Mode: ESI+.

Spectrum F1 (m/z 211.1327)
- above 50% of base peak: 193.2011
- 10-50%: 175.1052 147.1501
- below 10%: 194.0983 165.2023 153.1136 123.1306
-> The ion is C12H19O3+. A better scan would help confirm this. Some main peaks are unassigned, so the spectrum may be mixed. RT 4.3 min.

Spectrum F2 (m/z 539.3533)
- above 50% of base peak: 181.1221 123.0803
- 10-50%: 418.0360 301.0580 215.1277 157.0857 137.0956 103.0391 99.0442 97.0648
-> Low-mass fragments fit 103.0391 C4H7O3+. Ranked ion formulas (unconfirmed): C25H51N2O10+ (75% of fragment height). RT 4.5 min.

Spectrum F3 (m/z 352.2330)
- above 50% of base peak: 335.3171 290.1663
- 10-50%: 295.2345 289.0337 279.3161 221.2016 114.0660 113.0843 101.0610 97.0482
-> Tentative composition C16H34NO7+. A better scan would help confirm this. Some main peaks are unassigned, so the spectrum may be mixed. RT 4.4 min.

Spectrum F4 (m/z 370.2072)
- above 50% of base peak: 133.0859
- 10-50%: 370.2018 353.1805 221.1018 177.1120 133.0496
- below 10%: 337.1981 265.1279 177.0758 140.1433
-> Losses from the precursor: NH3 to 353.1805. Ranked ion formulas (unconfirmed): C15H32NO9+ (80% of fragment height). If C15H32NO9+: assigned ions: 353.1805 C15H29O9+, 265.1279 C11H21O7+, 221.1018 C9H17O6+, 177.1120 C8H17O4+, 177.0758 C7H13O5+, 133.0859 C6H13O3+, 133.0496 C5H9O4+. RT 4.3 min.

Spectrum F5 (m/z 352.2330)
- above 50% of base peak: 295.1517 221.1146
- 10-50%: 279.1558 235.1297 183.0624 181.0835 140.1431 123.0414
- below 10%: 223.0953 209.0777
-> The ion is C16H34NO7+. A better scan would help confirm this. Some main peaks are unassigned, so the spectrum may be mixed. RT 4.4 min.

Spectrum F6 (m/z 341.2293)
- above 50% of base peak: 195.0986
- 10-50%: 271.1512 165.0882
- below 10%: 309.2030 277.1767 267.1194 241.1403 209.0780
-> Unassigned. RT 4.4 min.

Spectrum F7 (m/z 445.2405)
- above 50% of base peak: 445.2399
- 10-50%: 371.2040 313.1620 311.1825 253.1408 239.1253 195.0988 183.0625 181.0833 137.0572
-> Tentative composition C20H38NaO9+. (p = 0.69). RT 4.2 min.
Peak assignments: 445.2399 C20H38NaO9+ (precursor) | 371.2040 C17H32NaO7+ loss of C3H6O2 | 313.1620 C14H26NaO6+ loss of C6H12O3 | 311.1825 C15H28NaO5+ loss of C5H10O4 | 253.1408 C12H22NaO4+ loss of C8H16O5 | 239.1253 C11H20NaO4+ | 195.0988 C9H16NaO3+ | 183.0625 C7H12NaO4+ | 181.0833 C8H14NaO3+ | 137.0572 C6H10NaO2+

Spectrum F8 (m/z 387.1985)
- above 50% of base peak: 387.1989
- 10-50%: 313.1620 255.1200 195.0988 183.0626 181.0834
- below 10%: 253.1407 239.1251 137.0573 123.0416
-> C17H32NaO8+; most likely C17H32O8 as [M+Na]+. No structure assigned. (p = 0.86). RT 4.4 min.
Peak assignments: 387.1989 C17H32NaO8+ (precursor) | 313.1620 C14H26NaO6+ loss of C3H6O2 | 255.1200 C11H20NaO5+ loss of C6H12O3 | 253.1407 C12H22NaO4+ loss of C5H10O4 | 239.1251 C11H20NaO4+ loss of C6H12O4 | 195.0988 C9H16NaO3+ loss of C8H16O5 | 183.0626 C7H12NaO4+ | 181.0834 C8H14NaO3+ | 137.0573 C6H10NaO2+ | 123.0416 C5H8NaO2+

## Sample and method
Source: Homo sapiens
Acquired on: LTQ Orbitrap Velos
Method: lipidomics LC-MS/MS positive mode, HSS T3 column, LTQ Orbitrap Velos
Time: 24 h
Material: primary human airway epithelial cells
Treatment: icMERS-CoV infection
Study: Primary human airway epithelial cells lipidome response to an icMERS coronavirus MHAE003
